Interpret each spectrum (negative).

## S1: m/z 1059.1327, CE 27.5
{"mzs": [93.035, 123.009, 125.024, 137.025, 166.999, 169.014, 737.100, 755.110, 907.121, 908.124], "intensities": [10, 23, 85, 22, 10, 100, 69, 10, 83, 12], "ann": ["C6H5O-", "", "C6H5O3-", "C7H5O3-", "", "C7H5O5-", "C34H25O19-", "C34H27O20-", "C41H31O24-", ""]}
Which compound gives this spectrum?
Best ion formula, uncertain: C48H35O28-. Confidence 0.83.
Structure candidates for C48H36O28 [M-H]-, most likely first: O=C(OCC1CC(OC(=O)c2cc(O)c(O)c(OC(=O)c3cc(O)c(O)c(O)c3)c2)CC(OC(=O)c2cc(O)c(O)c(OC(=O)c3cc(O)c(O)c(O)c3)c2)O1)c1cc(O)c(O)c(OC(=O)c2cc(O)c(O)c(O)c2)c1, p=14%; other, p=86%

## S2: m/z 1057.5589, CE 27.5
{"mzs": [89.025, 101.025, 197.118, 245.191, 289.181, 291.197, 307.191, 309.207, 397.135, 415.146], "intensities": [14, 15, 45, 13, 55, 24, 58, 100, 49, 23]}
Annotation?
By mass alone: 101.025 C4H5O3-, 89.025 C3H5O3-. No confident formula. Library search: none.

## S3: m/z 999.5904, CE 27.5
{"mzs": [71.014, 89.024, 96.960, 101.024, 171.103, 225.150, 277.217, 341.233, 397.135, 415.146], "intensities": [12, 10, 9, 9, 8, 12, 28, 100, 29, 9], "ann": ["C3H3O2-", "C3H5O3-", "", "C4H5O3-", "C9H15O3-", "C13H21O3-", "C18H29O2-", "C19H33O5-", "C15H25O12-", "C15H27O13-"]}
Which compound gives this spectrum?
Best ion formula, uncertain: C52H87O18-. Confidence 0.78.

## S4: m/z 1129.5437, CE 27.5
{"mzs": [83.014, 89.025, 101.024, 113.025, 161.046, 209.118, 210.122, 227.129, 253.093, 411.202], "intensities": [4, 6, 13, 7, 5, 100, 4, 14, 5, 7], "ann": ["C4H3O2-", "C3H5O3-", "C4H5O3-", "C5H5O3-", "C6H9O5-", "C12H17O3-", "", "C12H19O4-", "C9H17O8-", "C21H31O8-"]}
Annotation?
Best ion formula, uncertain: C55H85O24-. Confidence 0.86.

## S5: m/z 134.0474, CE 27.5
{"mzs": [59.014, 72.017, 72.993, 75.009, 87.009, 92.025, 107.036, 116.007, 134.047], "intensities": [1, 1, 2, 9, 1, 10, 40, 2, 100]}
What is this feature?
Losses from the precursor: HCN to 107.036. Candidate ion formulas, none certain: C5H4N5-, score 0.86. Assuming C5H4N5-: main product ions: 107.036 C4H3N4-, 92.025 C4H2N3-. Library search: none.

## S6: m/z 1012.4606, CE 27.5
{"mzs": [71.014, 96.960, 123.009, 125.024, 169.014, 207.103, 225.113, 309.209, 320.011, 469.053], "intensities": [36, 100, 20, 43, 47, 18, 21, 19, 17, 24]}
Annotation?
By mass alone: 125.024 C6H5O3-, 71.014 C3H3O2-. No confident formula. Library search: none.

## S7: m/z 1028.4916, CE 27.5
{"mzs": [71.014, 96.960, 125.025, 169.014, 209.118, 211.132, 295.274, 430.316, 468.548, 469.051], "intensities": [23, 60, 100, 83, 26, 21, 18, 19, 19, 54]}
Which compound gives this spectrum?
By mass alone: 125.025 C6H5O3-, 71.014 C3H3O2-. No confident formula. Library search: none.

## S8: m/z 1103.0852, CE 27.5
{"mzs": [229.014, 245.009, 270.988, 273.004, 275.020, 298.983, 299.991, 300.999, 933.064, 951.074], "intensities": [8, 12, 13, 15, 10, 13, 8, 100, 54, 27], "ann": ["", "", "", "", "C13H7O7-", "", "", "", "C41H25O26-", "C41H27O27-"]}
What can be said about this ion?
[M-H]- of C48H32O31; a weak lead is O=C(OC1OC2COC(=O)c3cc(O)c(O)c(O)c3-c3c(cc(O)c(O)c3O)C(=O)OC2C2OC(=O)c3cc(O)c(O)c(O)c3-c3c(cc(O)c(O)c3O)C(=O)OC12)c1cc(O)c(O)c(Oc2c(C(=O)O)cc(O)c(O)c2O)c1 or something close to it. Confidence 0.52.

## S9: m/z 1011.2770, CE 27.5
{"mzs": [140.012, 168.006, 183.030, 184.033, 335.041, 336.045, 413.145, 523.221], "intensities": [2, 5, 100, 3, 42, 2, 3, 2], "ann": ["", "", "C8H7O5-", "", "C15H11O9-", "", "", ""]}
Best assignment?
Best ion formula, uncertain: C48H51O24-. Confidence 0.80.

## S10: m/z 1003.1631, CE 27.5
{"mzs": [125.024, 229.014, 245.009, 257.009, 273.004, 275.020, 300.999, 302.002, 633.073, 634.077], "intensities": [3, 5, 5, 4, 6, 15, 79, 4, 100, 10], "ann": ["", "", "", "", "", "C13H7O7-", "", "", "C27H21O18-", ""]}
Annotation?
Best ion formula, uncertain: C43H39O28-. Confidence 0.83.

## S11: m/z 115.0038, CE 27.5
{"mzs": [59.014, 63.060, 71.014, 71.050, 74.025, 87.009, 115.004], "intensities": [15, 3, 100, 3, 3, 11, 12], "ann": ["C2H3O2- acetate or sugar cross-ring ion", "", "C3H3O2- (CO2 lost)", "", "", "C3H3O3- (CO lost)", "precursor"]}
Identity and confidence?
Likely Fumaric acid, O=C(O)C=CC(=O)O (C4H4O4, [M-H]-). Confidence 0.80.
Structure candidates for C4H4O4 [M-H]-, most likely first: Fumaric acid, O=C(O)C=CC(=O)O, p=80%; other, p=20%

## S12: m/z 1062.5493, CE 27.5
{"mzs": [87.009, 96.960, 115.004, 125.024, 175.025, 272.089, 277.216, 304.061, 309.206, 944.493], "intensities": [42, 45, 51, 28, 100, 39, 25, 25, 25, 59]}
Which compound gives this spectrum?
By mass alone: 125.024 C6H5O3-, 115.004 C4H3O4-, 87.009 C3H3O3-. No confident formula. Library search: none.

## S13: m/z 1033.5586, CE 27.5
{"mzs": [116.929, 171.103, 209.118, 211.134, 289.181, 307.192, 309.207, 327.218, 397.135, 415.145], "intensities": [24, 19, 26, 14, 19, 19, 18, 100, 20, 14], "ann": ["", "C9H15O3-", "C12H17O3-", "C12H19O3-", "C18H25O3-", "C18H27O4-", "C18H29O4-", "C18H31O5-", "C15H25O12-", "C15H27O13-"]}
What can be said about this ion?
Best ion formula, uncertain: C51H85O21-. Confidence 0.76.

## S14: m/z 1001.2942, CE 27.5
{"mzs": [123.009, 125.025, 151.004, 169.014, 271.025, 300.028, 301.035, 463.088, 537.198, 538.201], "intensities": [9, 12, 9, 15, 14, 30, 10, 35, 100, 10], "ann": ["", "C6H5O3-", "", "C7H5O5-", "", "C15H8O7-•", "C15H9O7-", "C21H19O12-", "", ""]}
What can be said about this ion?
Best ion formula, uncertain: C47H53O24-. Confidence 0.71.

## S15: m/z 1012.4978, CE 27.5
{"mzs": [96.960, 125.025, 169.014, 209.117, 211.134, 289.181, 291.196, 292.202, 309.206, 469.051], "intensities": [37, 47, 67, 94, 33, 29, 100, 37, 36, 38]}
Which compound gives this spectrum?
By mass alone: 125.025 C6H5O3-. No confident formula. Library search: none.

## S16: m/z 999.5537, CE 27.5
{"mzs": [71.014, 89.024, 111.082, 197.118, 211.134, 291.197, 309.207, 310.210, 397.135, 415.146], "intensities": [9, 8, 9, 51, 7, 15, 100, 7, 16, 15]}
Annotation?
By mass alone: 111.082 C7H11O-, 89.024 C3H5O3-, 71.014 C3H3O2-. No confident formula. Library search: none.

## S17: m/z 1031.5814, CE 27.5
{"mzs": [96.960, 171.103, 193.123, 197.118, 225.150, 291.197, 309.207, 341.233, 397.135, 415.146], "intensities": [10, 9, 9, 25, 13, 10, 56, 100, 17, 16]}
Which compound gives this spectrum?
By mass alone: 171.103 C9H15O3-. No confident formula. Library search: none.

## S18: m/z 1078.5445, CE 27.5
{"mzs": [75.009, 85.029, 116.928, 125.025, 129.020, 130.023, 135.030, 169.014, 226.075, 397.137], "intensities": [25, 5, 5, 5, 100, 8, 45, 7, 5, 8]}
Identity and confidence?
By mass alone: 129.020 C5H5O4-, 125.025 C6H5O3-, 75.009 C2H3O3-. No confident formula. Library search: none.

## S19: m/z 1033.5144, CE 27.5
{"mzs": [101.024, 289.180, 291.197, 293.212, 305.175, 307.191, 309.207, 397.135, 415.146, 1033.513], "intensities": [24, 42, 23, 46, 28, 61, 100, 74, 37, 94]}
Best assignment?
By mass alone: 101.024 C4H5O3-. No confident formula. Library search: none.

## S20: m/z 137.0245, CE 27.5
{"mzs": [65.003, 65.040, 67.019, 91.019, 92.023, 93.035, 94.038, 109.030, 135.009, 137.024], "intensities": [2, 8, 6, 55, 2, 53, 2, 19, 71, 100], "ann": ["", "C5H5- (C2O3 lost)", "C4H3O- (C3H2O2 lost)", "", "", "C6H5O- (CO2 lost)", "", "C6H5O2- (CO lost)", "", "precursor"]}
Identity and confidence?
The ion is C7H5O3-. Confidence 0.99.

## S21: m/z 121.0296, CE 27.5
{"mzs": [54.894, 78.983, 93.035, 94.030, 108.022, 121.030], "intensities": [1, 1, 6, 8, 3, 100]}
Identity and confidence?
Ion C7H5O2-, likely [M-H]- of C7H6O2; structure open.

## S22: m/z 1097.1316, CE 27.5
{"mzs": [229.014, 245.009, 273.004, 275.020, 299.991, 300.999, 302.002, 463.052, 633.073, 634.076], "intensities": [6, 5, 6, 13, 6, 87, 5, 7, 100, 11], "ann": ["", "", "", "C13H7O7-", "", "", "", "C20H15O13-", "C27H21O18-", ""]}
Best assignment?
[M-H]- of C47H38O31; a weak lead is CC12c3c4cc(O)c(O)c3OC3(O)C5(O)CC1(C(=O)OC1C6COC(=O)c7cc(O)c(O)c(O)c7-c7c(cc(O)c(O)c7O)C(=O)OC1C(OC4=O)C(OC(=O)c1cc(O)c(O)c(O)c1)O6)C(OC32O)C1(OCC(O)C1O)O5 or something close to it. Confidence 0.51.
Structure candidates for C47H38O31 [M-H]-, most likely first: CC12c3c4cc(O)c(O)c3OC3(O)C5(O)CC1(C(=O)OC1C6COC(=O)c7cc(O)c(O)c(O)c7-c7c(cc(O)c(O)c7O)C(=O)OC1C(OC4=O)C(OC(=O)c1cc(O)c(O)c(O)c1)O6)C(OC32O)C1(OCC(O)C1O)O5, p=32%; other, p=68%

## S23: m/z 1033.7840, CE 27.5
{"mzs": [78.959, 110.985, 255.233, 256.235, 279.233, 281.249, 282.251, 449.271, 687.497, 688.498], "intensities": [15, 9, 100, 7, 6, 68, 6, 6, 65, 8], "ann": ["O3P-", "CH4O4P-", "C16H31O2-", "", "C18H31O2-", "C18H33O2-", "", "C29H37O4-", "C38H72O8P-", ""]}
Annotation?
Tentatively the lipid PA 56:5 (C59H107O8P, [M+CH3COO]-). Confidence 0.66.

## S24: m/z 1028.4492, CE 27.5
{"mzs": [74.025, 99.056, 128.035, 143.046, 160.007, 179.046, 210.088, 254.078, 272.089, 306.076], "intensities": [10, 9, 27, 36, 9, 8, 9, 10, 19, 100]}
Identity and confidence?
By mass alone: 143.046 C5H7N2O3-, 128.035 C5H6NO3-, 99.056 C4H7N2O-, 74.025 C2H4NO2-. No confident formula. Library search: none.

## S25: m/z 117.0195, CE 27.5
{"mzs": [73.029, 74.033, 99.009, 99.926, 117.020], "intensities": [100, 3, 8, 2, 10], "ann": ["C3H5O2- (CO2 lost)", "", "C4H3O3- (H2O lost)", "", "precursor"]}
What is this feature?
Likely Succinic acid, O=C(O)CCC(=O)O (C4H6O4, [M-H]-). Confidence 0.73.
Structure candidates for C4H6O4 [M-H]-, most likely first: Succinic acid, O=C(O)CCC(=O)O, p=73%; other, p=27%

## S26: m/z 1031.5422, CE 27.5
{"mzs": [89.024, 101.024, 113.025, 125.097, 185.118, 209.118, 245.191, 289.181, 291.197, 307.192], "intensities": [34, 30, 18, 21, 22, 41, 35, 100, 17, 58], "ann": ["C3H5O3-", "C4H5O3-", "C5H5O3-", "C8H13O-", "C10H17O3-", "C12H17O3-", "C17H25O-", "C18H25O3-", "C18H27O3-", "C18H27O4-"]}
What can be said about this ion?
Best ion formula, uncertain: C51H83O21-. Confidence 0.59.

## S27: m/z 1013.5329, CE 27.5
{"mzs": [71.014, 89.024, 101.024, 155.108, 289.181, 291.197, 305.176, 309.207, 323.187, 397.135], "intensities": [39, 26, 29, 25, 24, 56, 26, 100, 44, 45], "ann": ["C3H3O2-", "C3H5O3-", "C4H5O3-", "C9H15O2-", "C18H25O3-", "C18H27O3-", "C18H25O4-", "C18H29O4-", "C18H27O5-", "C15H25O12-"]}
Annotation?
Ion C51H81O20-, likely [M-H]- of C51H82O20; structure open. Confidence 0.75.

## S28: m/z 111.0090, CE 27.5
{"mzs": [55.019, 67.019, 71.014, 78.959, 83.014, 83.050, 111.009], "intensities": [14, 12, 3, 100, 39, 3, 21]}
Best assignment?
Ion C5H3O3-, likely [M-H]- of C5H4O3; structure open. Some main peaks are unassigned, so the spectrum may be mixed.

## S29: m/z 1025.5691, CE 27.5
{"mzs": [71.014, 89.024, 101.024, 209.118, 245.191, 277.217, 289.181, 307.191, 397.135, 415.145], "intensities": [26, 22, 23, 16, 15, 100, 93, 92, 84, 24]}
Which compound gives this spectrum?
By mass alone: 101.024 C4H5O3-, 89.024 C3H5O3-, 71.014 C3H3O2-. Possible markers: 89.024 (lactate). No confident formula. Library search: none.

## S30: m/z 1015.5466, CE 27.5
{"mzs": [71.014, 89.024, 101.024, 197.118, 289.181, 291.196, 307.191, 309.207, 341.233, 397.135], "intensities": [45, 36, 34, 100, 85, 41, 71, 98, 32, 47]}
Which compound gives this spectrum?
By mass alone: 101.024 C4H5O3-, 89.024 C3H5O3-, 71.014 C3H3O2-. Possible markers: 89.024 (lactate). No confident formula. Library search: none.

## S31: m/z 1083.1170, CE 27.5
{"mzs": [229.014, 245.009, 257.009, 275.020, 299.991, 300.999, 463.052, 633.073, 935.081, 1083.117], "intensities": [8, 5, 7, 17, 8, 100, 5, 6, 25, 7], "ann": ["", "", "", "C13H7O7-", "", "", "C20H15O13-", "C27H21O18-", "C41H27O26-", "precursor"]}
Which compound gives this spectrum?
[M-H]- of C46H36O31; a weak lead is O=C(OC1OC2COC(=O)c3cc(O)c(O)c(O)c3-c3c(cc(O)c(O)c3O)C(=O)OC3C2OC(=O)C24CC5(O)OC6(OCC(O)C6O)C2OC2(O)C4c4c(cc(O)c(O)c4OC52O)C(=O)OC13)c1cc(O)c(O)c(O)c1 or something close to it. Likely class: Tannins. Confidence 0.52.

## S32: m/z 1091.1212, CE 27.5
{"mzs": [95.014, 123.009, 125.025, 166.999, 168.007, 169.014, 769.089, 787.100, 939.111, 940.114], "intensities": [9, 21, 64, 11, 9, 82, 48, 9, 100, 16], "ann": ["C5H3O2-", "", "C6H5O3-", "", "", "C7H5O5-", "C34H25O21-", "C34H27O22-", "C41H31O26-", ""]}
Identity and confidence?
[M-H]- of C48H36O30; a weak lead is O=C(OCC1OC(OC(=O)c2cc(O)c(O)c(O)c2)C(OC(=O)c2cc(O)c(O)c(OC(=O)c3cc(O)c(O)c(O)c3)c2)C(OC(=O)c2cc(O)c(O)c(O)c2)C1OC(=O)c1cc(O)c(O)c(O)c1)c1cc(O)c(O)c(O)c1 or something close to it. Confidence 0.52.

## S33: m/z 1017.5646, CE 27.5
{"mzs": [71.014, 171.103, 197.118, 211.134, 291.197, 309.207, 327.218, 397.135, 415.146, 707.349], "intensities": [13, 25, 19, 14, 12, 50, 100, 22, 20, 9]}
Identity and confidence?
By mass alone: 171.103 C9H15O3-, 71.014 C3H3O2-. No confident formula. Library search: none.

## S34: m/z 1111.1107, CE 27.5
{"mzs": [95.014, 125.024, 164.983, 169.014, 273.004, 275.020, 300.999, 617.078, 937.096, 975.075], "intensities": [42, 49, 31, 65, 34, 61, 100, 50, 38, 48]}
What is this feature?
By mass alone: 125.024 C6H5O3-, 95.014 C5H3O2-. No confident formula. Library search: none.

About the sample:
Organism listed for the study: Toxicodendron succedaneum
Instrument: Q Exactive
Dataset: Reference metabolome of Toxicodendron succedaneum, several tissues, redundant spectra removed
